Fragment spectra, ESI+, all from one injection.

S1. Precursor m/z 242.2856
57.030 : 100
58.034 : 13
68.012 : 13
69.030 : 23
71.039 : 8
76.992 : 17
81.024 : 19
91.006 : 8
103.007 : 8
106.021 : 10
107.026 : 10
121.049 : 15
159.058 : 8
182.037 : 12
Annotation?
Ion formula C16H36N+; adduct and structure open. A better scan would help confirm this. Some main peaks are unassigned, so the spectrum may be mixed. Elutes at 3.3 min.

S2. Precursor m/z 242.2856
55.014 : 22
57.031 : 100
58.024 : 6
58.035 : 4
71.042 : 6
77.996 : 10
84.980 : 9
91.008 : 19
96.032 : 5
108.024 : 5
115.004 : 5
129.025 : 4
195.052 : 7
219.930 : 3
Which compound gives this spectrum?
Ion formula C16H36N+; adduct and structure open. A better scan would help confirm this. Some main peaks are unassigned, so the spectrum may be mixed. Elutes at 3.4 min.

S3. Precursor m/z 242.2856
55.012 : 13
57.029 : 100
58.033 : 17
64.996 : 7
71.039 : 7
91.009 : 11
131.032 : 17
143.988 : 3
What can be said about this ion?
Best ion formula, uncertain: C16H36N+. A better scan would help confirm this. Some main peaks are unassigned, so the spectrum may be mixed. Elutes at 3.4 min.

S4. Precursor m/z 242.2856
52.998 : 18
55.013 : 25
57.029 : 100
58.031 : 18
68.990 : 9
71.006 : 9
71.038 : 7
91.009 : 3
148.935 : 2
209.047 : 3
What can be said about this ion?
Ion formula C16H36N+; adduct and structure open. A better scan would help confirm this. Some main peaks are unassigned, so the spectrum may be mixed. Elutes at 3.4 min.

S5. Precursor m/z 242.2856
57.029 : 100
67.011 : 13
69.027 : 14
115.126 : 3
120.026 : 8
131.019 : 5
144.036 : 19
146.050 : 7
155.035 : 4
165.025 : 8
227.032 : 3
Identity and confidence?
Ion formula C16H36N+; adduct and structure open. A better scan would help confirm this. Some main peaks are unassigned, so the spectrum may be mixed. Elutes at 3.4 min.

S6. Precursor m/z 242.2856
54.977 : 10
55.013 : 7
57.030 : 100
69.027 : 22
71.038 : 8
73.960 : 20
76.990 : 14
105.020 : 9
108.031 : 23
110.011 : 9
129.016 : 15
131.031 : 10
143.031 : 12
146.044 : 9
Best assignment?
Ion formula C16H36N+; adduct and structure open. A better scan would help confirm this. Some main peaks are unassigned, so the spectrum may be mixed. Elutes at 3.4 min.

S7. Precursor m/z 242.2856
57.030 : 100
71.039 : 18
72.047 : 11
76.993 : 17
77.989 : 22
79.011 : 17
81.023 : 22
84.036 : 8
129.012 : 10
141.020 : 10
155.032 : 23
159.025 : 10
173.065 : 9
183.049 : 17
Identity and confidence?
Ion formula C16H36N+; adduct and structure open. A better scan would help confirm this. Some main peaks are unassigned, so the spectrum may be mixed. Elutes at 3.4 min.

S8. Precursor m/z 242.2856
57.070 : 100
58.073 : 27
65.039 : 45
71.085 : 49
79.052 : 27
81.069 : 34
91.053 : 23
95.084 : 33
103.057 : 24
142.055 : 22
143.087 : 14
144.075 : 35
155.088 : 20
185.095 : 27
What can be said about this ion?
Ion formula C16H36N+; adduct and structure open. A better scan would help confirm this. Elutes at 3.4 min.

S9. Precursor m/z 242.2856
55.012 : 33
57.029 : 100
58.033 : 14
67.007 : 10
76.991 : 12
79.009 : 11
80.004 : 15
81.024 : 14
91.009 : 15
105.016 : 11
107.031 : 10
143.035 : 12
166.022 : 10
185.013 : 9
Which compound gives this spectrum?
Ion formula C16H36N+; adduct and structure open. A better scan would help confirm this. Some main peaks are unassigned, so the spectrum may be mixed. Elutes at 3.4 min.

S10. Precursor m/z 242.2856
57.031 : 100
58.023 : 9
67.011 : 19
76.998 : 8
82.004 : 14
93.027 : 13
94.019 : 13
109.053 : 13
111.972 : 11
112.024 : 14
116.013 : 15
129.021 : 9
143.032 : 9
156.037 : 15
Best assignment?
Ion formula C16H36N+; adduct and structure open. A better scan would help confirm this. Some main peaks are unassigned, so the spectrum may be mixed. Elutes at 3.4 min.

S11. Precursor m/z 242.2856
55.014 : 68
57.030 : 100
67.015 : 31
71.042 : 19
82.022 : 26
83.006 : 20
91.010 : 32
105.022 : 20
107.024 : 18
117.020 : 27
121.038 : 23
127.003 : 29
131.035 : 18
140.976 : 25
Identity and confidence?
Ion formula C16H36N+; adduct and structure open. A better scan would help confirm this. Some main peaks are unassigned, so the spectrum may be mixed. Elutes at 3.4 min.

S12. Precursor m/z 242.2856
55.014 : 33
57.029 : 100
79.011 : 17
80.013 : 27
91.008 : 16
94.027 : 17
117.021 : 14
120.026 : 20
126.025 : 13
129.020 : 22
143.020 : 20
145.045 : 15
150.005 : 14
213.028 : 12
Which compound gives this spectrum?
Best ion formula, uncertain: C16H36N+. A better scan would help confirm this. Some main peaks are unassigned, so the spectrum may be mixed. Elutes at 3.5 min.

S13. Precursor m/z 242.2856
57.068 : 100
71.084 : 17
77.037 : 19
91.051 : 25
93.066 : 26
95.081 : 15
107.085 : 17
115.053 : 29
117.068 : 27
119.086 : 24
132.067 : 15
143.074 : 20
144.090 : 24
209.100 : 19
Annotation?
Ion formula C16H36N+; adduct and structure open. A better scan would help confirm this. Some main peaks are unassigned, so the spectrum may be mixed. Elutes at 3.5 min.

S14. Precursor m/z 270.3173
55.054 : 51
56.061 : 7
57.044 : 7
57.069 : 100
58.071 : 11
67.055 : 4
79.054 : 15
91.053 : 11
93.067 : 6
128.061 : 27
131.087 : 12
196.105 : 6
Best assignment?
Low-mass fragments fit 57.069 C4H9+, 57.044 C2H5N2+, 55.054 C4H7+. Elutes at 3.6 min.

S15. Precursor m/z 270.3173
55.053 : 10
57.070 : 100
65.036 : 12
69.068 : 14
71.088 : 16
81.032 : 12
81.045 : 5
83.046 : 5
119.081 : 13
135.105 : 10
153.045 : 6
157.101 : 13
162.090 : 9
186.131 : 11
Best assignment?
Low-mass fragments fit 69.068 C5H9+, 57.070 C4H9+, 55.053 C4H7+. Elutes at 3.6 min.

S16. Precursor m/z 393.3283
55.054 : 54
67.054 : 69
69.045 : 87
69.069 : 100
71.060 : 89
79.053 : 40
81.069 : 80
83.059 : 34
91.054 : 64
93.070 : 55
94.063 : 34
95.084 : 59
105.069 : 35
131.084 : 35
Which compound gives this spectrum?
Low-mass fragments fit 93.070 C7H9+, 91.054 C7H7+, 71.060 C3H7N2+, 69.069 C5H9+, 69.045 C3H5N2+, 55.054 C4H7+. Possible markers: 91.054 (benzyl or tropylium). Elutes at 3.7 min.

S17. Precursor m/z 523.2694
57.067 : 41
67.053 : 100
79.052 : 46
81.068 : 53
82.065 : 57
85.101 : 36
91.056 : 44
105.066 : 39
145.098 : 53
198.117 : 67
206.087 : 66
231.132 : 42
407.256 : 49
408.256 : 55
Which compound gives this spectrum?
Low-mass fragments fit 85.101 C6H13+. Elutes at 3.7 min.

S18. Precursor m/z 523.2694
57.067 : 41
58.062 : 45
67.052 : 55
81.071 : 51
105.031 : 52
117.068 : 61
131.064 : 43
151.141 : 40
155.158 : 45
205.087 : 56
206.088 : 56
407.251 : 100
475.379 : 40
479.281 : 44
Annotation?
Mass differences fit CO2 to 479.281. Low-mass fragments fit 81.071 C6H9+. Elutes at 3.7 min.

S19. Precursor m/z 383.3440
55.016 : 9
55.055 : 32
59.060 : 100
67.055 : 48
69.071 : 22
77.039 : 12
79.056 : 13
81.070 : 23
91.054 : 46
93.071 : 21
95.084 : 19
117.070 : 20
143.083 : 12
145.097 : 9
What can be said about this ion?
Low-mass fragments fit 117.070 C9H9+, 93.071 C7H9+, 91.054 C7H7+, 81.070 C6H9+, 77.039 C6H5+, 69.071 C5H9+, 67.055 C5H7+, 59.060 C2H7N2+, 55.055 C4H7+. Possible markers: 91.054 (benzyl or tropylium). Elutes at 3.7 min.

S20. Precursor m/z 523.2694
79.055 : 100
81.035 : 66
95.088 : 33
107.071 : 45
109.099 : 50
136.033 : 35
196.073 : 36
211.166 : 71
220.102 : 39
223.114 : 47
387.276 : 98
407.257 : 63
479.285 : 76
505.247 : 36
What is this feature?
Low-mass fragments fit 81.035 C5H5O+, 79.055 C6H7+. Elutes at 3.8 min.

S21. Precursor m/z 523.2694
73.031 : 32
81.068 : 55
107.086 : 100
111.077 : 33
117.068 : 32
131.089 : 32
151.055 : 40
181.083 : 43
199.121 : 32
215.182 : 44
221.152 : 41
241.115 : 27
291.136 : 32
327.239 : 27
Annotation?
Low-mass fragments fit 107.086 C8H11+. Elutes at 3.8 min.

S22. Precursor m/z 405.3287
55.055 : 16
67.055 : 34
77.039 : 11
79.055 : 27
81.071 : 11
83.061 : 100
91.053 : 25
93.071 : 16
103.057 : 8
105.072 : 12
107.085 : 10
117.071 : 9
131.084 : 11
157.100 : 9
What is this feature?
Low-mass fragments fit 107.085 C8H11+, 93.071 C7H9+, 83.061 C4H7N2+, 81.071 C6H9+, 79.055 C6H7+, 77.039 C6H5+, 67.055 C5H7+, 55.055 C4H7+. Elutes at 3.8 min.

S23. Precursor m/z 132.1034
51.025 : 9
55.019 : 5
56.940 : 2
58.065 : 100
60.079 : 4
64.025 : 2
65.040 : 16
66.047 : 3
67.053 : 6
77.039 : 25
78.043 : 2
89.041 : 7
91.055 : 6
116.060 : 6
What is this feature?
Low-mass fragments fit 58.065 C3H8N+. Elutes at 3.8 min.

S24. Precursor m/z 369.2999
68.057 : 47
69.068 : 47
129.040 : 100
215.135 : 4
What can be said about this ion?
Best ion formula, uncertain: C22H41O4+. A better scan would help confirm this. Some main peaks are unassigned, so the spectrum may be mixed. Elutes at 3.9 min.

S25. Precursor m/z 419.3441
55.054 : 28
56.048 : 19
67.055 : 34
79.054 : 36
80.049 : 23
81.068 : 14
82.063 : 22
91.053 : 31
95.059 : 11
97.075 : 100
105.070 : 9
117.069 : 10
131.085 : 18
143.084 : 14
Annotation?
Candidate ion formulas, none certain: C26H47N2S+, score 0.11. Low-mass fragments fit 67.055 C5H7+, 56.048 C3H6N+, 55.054 C4H7+. Elutes at 3.9 min.

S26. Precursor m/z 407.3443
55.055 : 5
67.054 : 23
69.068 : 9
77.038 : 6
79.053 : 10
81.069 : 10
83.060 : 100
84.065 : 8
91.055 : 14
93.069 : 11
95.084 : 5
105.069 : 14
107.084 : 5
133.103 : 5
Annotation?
Candidate ion formulas, none certain: C25H47N2S+, score 0.10. Low-mass fragments fit 83.060 C4H7N2+, 67.054 C5H7+, 55.055 C4H7+. Elutes at 3.9 min.

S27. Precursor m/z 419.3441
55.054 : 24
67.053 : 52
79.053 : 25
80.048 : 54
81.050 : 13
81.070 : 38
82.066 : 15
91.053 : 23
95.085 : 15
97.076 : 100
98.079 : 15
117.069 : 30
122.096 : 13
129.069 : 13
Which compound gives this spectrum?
Candidate ion formulas, none certain: C26H47N2S+, score 0.08. Low-mass fragments fit 97.076 C5H9N2+, 95.085 C7H11+, 82.066 C5H8N+, 81.070 C6H9+, 55.054 C4H7+. Elutes at 3.9 min.

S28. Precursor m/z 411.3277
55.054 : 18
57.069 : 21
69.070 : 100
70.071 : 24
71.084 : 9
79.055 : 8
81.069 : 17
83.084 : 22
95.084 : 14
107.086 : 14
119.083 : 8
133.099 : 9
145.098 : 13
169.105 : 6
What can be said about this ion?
Ion formula C28H43O2+; adduct and structure open. A better scan would help confirm this. Elutes at 3.9 min.
Ranked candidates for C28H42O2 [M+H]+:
  0.10 CC(C)C(C)C=CC(C)C1CCC2C3=CC(=O)C4(O)CC=CCC4(C)C3CCC21C
  0.07 cyathisterone, CC(C)C(C)C=CC(C)C1CCC2C3=CC(=O)C4CC(=O)CCC4(C)C3CCC21C
  0.83 something else
Peaks:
  55.054: C4H7+
  57.069: C4H9+
  69.070: C5H9+
  71.084: C5H11+
  79.055: C6H7+
  81.069: C6H9+
  83.084: C6H11+
  95.084: C7H11+
  107.086: C8H11+

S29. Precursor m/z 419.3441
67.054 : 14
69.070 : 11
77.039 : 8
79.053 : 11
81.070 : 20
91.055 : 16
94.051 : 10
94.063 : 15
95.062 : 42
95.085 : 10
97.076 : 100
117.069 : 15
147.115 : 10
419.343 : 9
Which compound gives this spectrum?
Low-mass fragments fit 97.076 C5H9N2+, 95.085 C7H11+, 95.062 C5H7N2+, 91.055 C7H7+, 81.070 C6H9+, 77.039 C6H5+, 69.070 C5H9+. Possible markers: 91.055 (benzyl or tropylium). Elutes at 4.0 min.

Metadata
Source given for the study: Marine sponges, algae and tunicates
Study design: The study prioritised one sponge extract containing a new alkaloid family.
Material: marine sponge n-BuOH extract
Extract: n-BuOH partition of EtOH extract
Method: UPLC-QTOF MS/MS, Agilent 6545
Study: Marine Specimens Lab
Accession: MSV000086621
